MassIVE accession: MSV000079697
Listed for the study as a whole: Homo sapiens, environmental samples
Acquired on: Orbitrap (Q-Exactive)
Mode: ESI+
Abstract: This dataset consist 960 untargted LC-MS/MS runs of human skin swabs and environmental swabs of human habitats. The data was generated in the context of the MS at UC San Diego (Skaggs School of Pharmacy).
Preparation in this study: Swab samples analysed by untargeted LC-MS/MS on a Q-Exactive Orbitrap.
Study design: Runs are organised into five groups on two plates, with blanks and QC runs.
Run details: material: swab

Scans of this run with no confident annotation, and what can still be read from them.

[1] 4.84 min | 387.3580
• (81.0705,362)
• (91.0547,634) "C7H7+"
• (93.0703,1013) "C7H9+"
• (95.0859,352)
• (97.1015,562) "C7H13+"
• (107.0858,348)
• (111.0806,302)
• (115.0868,440) "C5H11N2O+"
• (120.1020,334)
• (125.0962,709) "C8H13O+"
• (175.0153,312)
• (189.1120,431)
• (268.2631,10000) "C17H34NO+"
• (269.2665,2319)
• (331.1299,576)
• (387.3565,1055) "C22H47N2O3+ precursor"
Interpretation: C22H47N2O3+; most likely C22H47N2O3 as [M]+. No structure assigned. Class: Fatty Acyls. (p = 0.75).
Ranked candidates for C22H47N2O3 [M]+: CCCCCCCCCCCCCC(=O)NCCC[N+](C)(C)CC(O)CO: 40%; other: 60%

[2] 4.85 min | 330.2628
• (79.0548,970) "C6H7+"
• (81.0704,4126) "C6H9+"
• (83.0504,928)
• (83.0861,1965) "C6H11+"
• (91.0546,1382) "C7H7+"
• (93.0703,2576) "C7H9+"
• (95.0494,786) "C6H7O+"
• (95.0859,3689) "C7H11+"
• (97.0652,967) "C6H9O+"
• (97.1015,1337) "C7H13+"
• (105.0702,884) "C8H9+"
• (107.0858,2024) "C8H11+"
• (109.1014,3252) "C8H13+"
• (111.0809,1187) "C7H11O+"
• (119.0857,1812) "C9H11+"
• (121.1012,1875) "C9H13+"
• (123.1168,1730) "C9H15+"
• (125.0963,1466) "C8H13O+"
• (133.1010,1102) "C10H13+"
• (135.1169,2361) "C10H15+"
• (137.0960,771) "C9H13O+"
• (139.1115,1016) "C9H15O+"
• (147.1169,874) "C11H15+"
• (149.0595,1062) "C9H9O2+"
• (149.1326,1235) "C11H17+"
• (155.1067,1171) "C9H15O2+"
• (161.1346,812)
• (173.1174,2189) "C9H17O3+"
• (264.2679,1968)
• (276.2726,914)
• (277.2159,2396) "C18H29O2+"
• (292.2626,1119)
• (294.2786,10000)
• (295.2279,1504) "C18H31O3+"
• (295.2819,2661)
• (312.2900,840)
Interpretation: C18H36NO4+; most likely C18H32O4 as [M+NH4]+. No structure assigned. (p = 0.91)

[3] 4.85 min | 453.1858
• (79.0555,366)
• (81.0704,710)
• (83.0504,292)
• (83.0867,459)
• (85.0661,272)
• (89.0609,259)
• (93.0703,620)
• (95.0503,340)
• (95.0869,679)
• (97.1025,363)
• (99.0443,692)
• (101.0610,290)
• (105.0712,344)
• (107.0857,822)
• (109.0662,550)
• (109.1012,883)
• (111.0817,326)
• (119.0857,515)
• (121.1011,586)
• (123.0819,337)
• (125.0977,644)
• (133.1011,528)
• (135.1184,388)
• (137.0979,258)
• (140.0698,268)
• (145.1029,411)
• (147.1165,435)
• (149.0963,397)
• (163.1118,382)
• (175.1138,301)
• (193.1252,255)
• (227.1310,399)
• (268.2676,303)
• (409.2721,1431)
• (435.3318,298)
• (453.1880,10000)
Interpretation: Low-mass fragments fit 163.1118 C11H15O+, 149.0963 C10H13O+, 147.1165 C11H15+, 133.1011 C10H13+, 121.1011 C9H13+, 119.0857 C9H11+, 109.1012 C8H13+, 107.0857 C8H11+, 99.0443 C5H7O2+, 93.0703 C7H9+, 81.0704 C6H9+.

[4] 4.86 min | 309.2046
• (79.0548,1146) "C6H7+"
• (81.0704,2734) "C6H9+"
• (91.0547,970) "C7H7+"
• (93.0702,2368) "C7H9+"
• (95.0497,1250) "C6H7O+"
• (95.0859,2961) "C7H11+"
• (97.0653,1190) "C6H9O+"
• (99.0454,1059)
• (99.0819,1375)
• (105.0703,1277) "C8H9+"
• (107.0858,1918) "C8H11+"
• (109.0651,1029) "C7H9O+"
• (109.1026,2129)
• (111.0442,2223) "C6H7O2+"
• (111.0808,1044) "C7H11O+"
• (119.0857,1187) "C9H11+"
• (121.1011,1757) "C9H13+"
• (123.0807,1776) "C8H11O+"
• (125.0961,1228) "C8H13O+"
• (131.0858,955) "C10H11+"
• (133.1011,1199) "C10H13+"
• (135.1167,919) "C10H15+"
• (137.0959,1442) "C9H13O+"
• (147.1165,1050) "C11H15+"
• (151.1116,1534) "C10H15O+"
• (165.0910,930) "C10H13O2+"
• (185.1537,979) "C11H21O2+"
• (193.1222,1768) "C12H17O2+"
• (263.2003,1285) "C17H27O2+"
• (268.2633,1091)
• (273.1891,1042)
• (275.2010,1182)
• (291.1950,10000) "C18H27O3+"
• (292.1983,2203)
• (293.2105,1967)
• (309.2047,6196) "C18H29O4+ precursor"
Interpretation: Tentatively the lipid FA 18:4;O2 (C18H28O4, [M+H]+). (p = 0.56)

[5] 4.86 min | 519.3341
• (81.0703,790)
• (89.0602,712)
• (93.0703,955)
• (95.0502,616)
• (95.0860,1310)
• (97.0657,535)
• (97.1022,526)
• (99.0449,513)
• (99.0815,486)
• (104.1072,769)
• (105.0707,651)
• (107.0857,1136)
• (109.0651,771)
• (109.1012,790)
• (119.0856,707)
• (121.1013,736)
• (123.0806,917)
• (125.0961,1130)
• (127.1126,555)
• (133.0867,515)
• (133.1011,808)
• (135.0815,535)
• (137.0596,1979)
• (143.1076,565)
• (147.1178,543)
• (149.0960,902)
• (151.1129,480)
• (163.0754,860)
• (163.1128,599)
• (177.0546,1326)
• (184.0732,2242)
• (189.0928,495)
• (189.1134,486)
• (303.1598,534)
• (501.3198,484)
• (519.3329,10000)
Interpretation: Low-mass fragments fit 133.1011 C10H13+, 133.0867 C6H13O3+, 127.1126 C8H15O+, 125.0961 C8H13O+, 123.0806 C8H11O+, 121.1013 C9H13+, 119.0856 C9H11+, 109.1012 C8H13+, 109.0651 C7H9O+, 107.0857 C8H11+, 105.0707 C8H9+, 104.1072 C5H14NO+, 95.0860 C7H11+, 93.0703 C7H9+, 89.0602 C4H9O2+, 81.0703 C6H9+.

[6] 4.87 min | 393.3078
• (126.0526,4900) "C4H9NNaO2+"
• (127.0563,240)
• (149.0231,171)
• (268.2630,2296) "C17H34NO+"
• (269.2666,472)
• (290.2449,3821) "C17H33NNaO+"
• (291.2482,975)
• (335.3027,5054) "C19H40N2NaO+"
• (336.3059,1327)
• (393.3082,10000) "C21H42N2NaO3+ precursor"
Interpretation: Likely Myristamidopropyl betaine, CCCCCCCCCCCCCC(=O)NCCC[N+](C)(C)CC(=O)[O-] or a close isomer (C21H42N2O3, [M+Na]+). Class: Carboxylic acids and derivatives. (p = 0.72).
Ranked candidates for C21H42N2O3 [M+Na]+: Myristamidopropyl betaine, CCCCCCCCCCCCCC(=O)NCCC[N+](C)(C)CC(=O)[O-]: 72%; other: 28%

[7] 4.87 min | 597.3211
• (79.0554,522)
• (81.0703,1047) "C6H9+"
• (83.0505,513)
• (89.0601,1262) "C4H9O2+"
• (91.0555,519)
• (93.0701,901) "C7H9+"
• (95.0496,694) "C6H7O+"
• (95.0860,942) "C7H11+"
• (97.1015,939) "C7H13+"
• (99.0444,1010) "C5H7O2+"
• (105.0713,582)
• (107.0858,1139) "C8H11+"
• (109.0663,560)
• (109.1014,1093) "C8H13+"
• (111.0818,544)
• (121.1015,646) "C9H13+"
• (123.0805,783) "C8H11O+"
• (125.0962,2422) "C8H13O+"
• (133.0859,808) "C6H13O3+"
• (133.1012,652) "C10H13+"
• (143.1083,579)
• (149.0978,550)
• (151.1118,728) "C10H15O+"
• (153.0932,548)
• (163.1135,535)
• (173.1339,480)
• (183.0998,776) "C8H16NaO3+"
• (185.1534,1495) "C11H21O2+"
• (189.1145,1143)
• (211.0939,1191) "C9H16NaO4+"
• (227.1308,1609)
• (310.2340,1025)
• (390.3058,515)
• (409.2180,1793)
• (437.2133,676) "C21H34NaO8+"
• (597.3232,10000) "C29H50NaO11+ precursor"
Interpretation: Best ion formula, uncertain: C29H50NaO11+.

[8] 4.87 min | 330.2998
• (79.0549,1093) "C6H7+"
• (81.0704,4644) "C6H9+"
• (83.0859,2025) "C6H11+"
• (91.0556,1782)
• (93.0703,2607) "C7H9+"
• (95.0859,4893) "C7H11+"
• (97.0650,1282) "C6H9O+"
• (97.1016,1340) "C7H13+"
• (99.0817,909)
• (105.0704,1223) "C8H9+"
• (107.0859,2671) "C8H11+"
• (109.1013,3113) "C8H13+"
• (111.0805,1377) "C7H11O+"
• (119.0857,2233) "C9H11+"
• (121.1013,2512) "C9H13+"
• (123.1167,1815) "C9H15+"
• (125.0963,1107) "C8H13O+"
• (133.1012,1919) "C10H13+"
• (135.1167,2842) "C10H15+"
• (139.1118,1326) "C9H15O+"
• (141.0926,829)
• (147.1165,1273) "C11H15+"
• (149.0596,1207)
• (149.1343,1626)
• (155.1082,825)
• (159.1166,998) "C12H15+"
• (161.1323,1199) "C12H17+"
• (173.1194,1315)
• (195.1405,968)
• (264.2684,2260) "C18H34N+"
• (277.2167,2681)
• (279.2314,1212)
• (292.2629,1237)
• (294.2787,10000) "C19H36NO+"
• (295.2270,1055)
• (295.2820,2441)
Interpretation: Best ion formula, uncertain: C19H40NO3+. (p = 0.77)

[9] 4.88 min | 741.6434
• (268.2631,10000) "C17H34NO+"
• (269.2663,1907)
• (371.3262,1274) "C21H43N2O3+"
• (372.3296,332)
Interpretation: Best ion formula, uncertain: C42H85N4O6+. (p = 0.81).
Ranked candidates for C21H42N2O3 [2M+H]+: Myristamidopropyl betaine, CCCCCCCCCCCCCC(=O)NCCC[N+](C)(C)CC(=O)[O-]: 30%; other: 70%

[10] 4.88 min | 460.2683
• (107.0857,594) "C8H11+"
• (119.0856,10000) "C9H11+"
• (120.0889,1088)
• (135.0803,2515) "C9H11O+"
• (230.2474,1587) "C14H32NO+"
• (231.2507,471)
• (281.1379,313)
• (415.2106,499) "C24H31O6+"
Interpretation: Best ion formula, uncertain: C26H38NO6+. This scan alone may not settle the call. (p = 0.86)

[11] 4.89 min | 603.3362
• (79.0547,505) "C6H7+"
• (81.0704,450) "C6H9+"
• (83.0860,1091) "C6H11+"
• (93.0702,403) "C7H9+"
• (97.1015,4353) "C7H13+"
• (98.1047,352)
• (107.0857,1371) "C8H11+"
• (109.1014,354)
• (125.0961,6777) "C8H13O+"
• (126.0994,585)
• (135.0803,647) "C9H11O+"
• (143.1064,504) "C8H15O2+"
• (153.0908,2505) "C9H13O2+"
• (154.0941,340)
• (171.1013,1749) "C9H15O3+"
• (189.1118,6621) "C9H17O4+"
• (190.1152,707)
• (227.1274,10000) "C12H19O4+"
• (228.1308,1487)
• (245.1379,1318) "C12H21O5+"
• (379.2107,1008) "C21H31O6+"
• (380.2139,316)
• (397.2214,4666) "C21H33O7+"
• (398.2248,1168)
• (415.2319,4783) "C21H35O8+"
• (416.2352,1301)
• (549.3049,710) "C30H45O9+"
• (550.3085,309)
• (567.3156,1302) "C30H47O10+"
• (568.3198,578)
• (585.3256,1012) "C30H49O11+"
• (586.3281,453)
Interpretation: Best ion formula, uncertain: C30H51O12+.

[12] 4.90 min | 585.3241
• (79.0548,1240) "C6H7+"
• (81.0704,1481) "C6H9+"
• (83.0861,2151) "C6H11+"
• (93.0703,1304) "C7H9+"
• (95.0860,1301) "C7H11+"
• (97.1015,6768) "C7H13+"
• (99.0455,787)
• (107.0858,2979) "C8H11+"
• (109.1013,1742) "C8H13+"
• (111.0807,884) "C7H11O+"
• (121.1028,723)
• (125.0961,10000) "C8H13O+"
• (126.0996,913)
• (133.1029,836)
• (135.0804,1447) "C9H11O+"
• (137.0960,1313) "C9H13O+"
• (143.1066,1122) "C8H15O2+"
• (151.1116,721) "C10H15O+"
• (153.0908,4841) "C9H13O2+"
• (171.1016,2025) "C9H15O3+"
• (189.1119,8833) "C9H17O4+"
• (190.1154,1011)
• (227.1274,8481) "C12H19O4+"
• (228.1308,1146)
• (239.1273,689) "C13H19O4+"
• (245.1377,2084) "C12H21O5+"
• (305.1745,674) "C18H25O4+"
• (379.2110,1864) "C21H31O6+"
• (381.2265,776) "C21H33O6+"
• (397.2215,5137) "C21H33O7+"
• (398.2238,1388)
• (447.3468,705)
• (549.3038,1108) "C30H45O9+"
• (551.3221,786)
• (567.3142,2034) "C30H47O10+"
• (568.3174,819)
Interpretation: Best ion formula, uncertain: C30H49O11+.

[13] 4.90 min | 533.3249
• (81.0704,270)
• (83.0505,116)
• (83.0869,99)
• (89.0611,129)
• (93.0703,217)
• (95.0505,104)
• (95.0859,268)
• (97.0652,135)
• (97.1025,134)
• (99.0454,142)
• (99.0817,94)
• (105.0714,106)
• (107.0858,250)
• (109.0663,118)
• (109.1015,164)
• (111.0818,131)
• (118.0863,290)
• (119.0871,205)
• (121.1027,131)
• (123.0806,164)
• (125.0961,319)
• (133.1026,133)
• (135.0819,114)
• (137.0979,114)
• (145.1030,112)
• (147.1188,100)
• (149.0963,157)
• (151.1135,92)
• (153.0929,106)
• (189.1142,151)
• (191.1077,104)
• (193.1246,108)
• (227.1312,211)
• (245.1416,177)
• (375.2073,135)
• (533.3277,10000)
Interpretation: Low-mass fragments fit 149.0963 C10H13O+, 125.0961 C8H13O+, 123.0806 C8H11O+, 118.0863 C5H12NO2+, 109.1015 C8H13+, 107.0858 C8H11+, 97.0652 C6H9O+, 95.0859 C7H11+, 93.0703 C7H9+, 81.0704 C6H9+.

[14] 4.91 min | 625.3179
• (81.0703,85)
• (83.0861,129) "C6H11+"
• (89.0601,216) "C4H9O2+"
• (93.0703,118) "C7H9+"
• (97.1015,495) "C7H13+"
• (99.0445,89)
• (107.0858,250) "C8H11+"
• (109.1015,115) "C8H13+"
• (125.0961,813) "C8H13O+"
• (126.0994,84)
• (133.0857,122) "C6H13O3+"
• (135.0805,100)
• (153.0908,118) "C9H13O2+"
• (171.1018,126) "C9H15O3+"
• (189.1119,509) "C9H17O4+"
• (193.0836,81)
• (211.0938,2466) "C9H16NaO4+"
• (212.0972,250)
• (227.1274,1129) "C12H19O4+"
• (228.1306,160)
• (249.1089,130) "C12H18NaO4+"
• (311.2945,81)
• (415.2324,99)
• (437.2137,2688) "C21H34NaO8+"
• (438.2173,729)
• (439.2205,95)
• (625.3182,10000) "C30H50NaO12+ precursor"
Interpretation: Best ion formula, uncertain: C30H50NaO12+.

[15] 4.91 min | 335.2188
• (79.0555,65)
• (81.0704,170) "C6H9+"
• (91.0555,52)
• (93.0702,149) "C7H9+"
• (95.0858,172) "C7H11+"
• (99.0817,52)
• (105.0702,76) "C8H9+"
• (107.0857,136) "C8H11+"
• (109.0661,57)
• (109.1012,108) "C8H13+"
• (119.0856,107) "C9H11+"
• (121.1013,139) "C9H13+"
• (123.0821,62)
• (125.0962,80) "C8H13O+"
• (133.1012,99) "C10H13+"
• (135.0438,106) "C8H7O2+"
• (135.1169,89) "C10H15+"
• (145.1028,55)
• (147.1185,82)
• (149.0979,52)
• (151.1136,58)
• (159.1185,63)
• (163.1115,77) "C11H15O+"
• (185.0621,56)
• (185.1535,393) "C11H21O2+"
• (186.1594,73)
• (195.0993,212) "C9H16NaO3+"
• (277.2155,93) "C18H29O2+"
• (289.0898,75)
• (294.2425,222)
• (317.2155,100)
• (318.2474,54)
• (319.1021,60)
• (319.1943,54)
• (319.2319,64)
• (335.2189,10000) "C18H32NaO4+ precursor"
Interpretation: C18H32NaO4+; most likely C18H32O4 as [M+Na]+. No structure assigned. (p = 0.84)
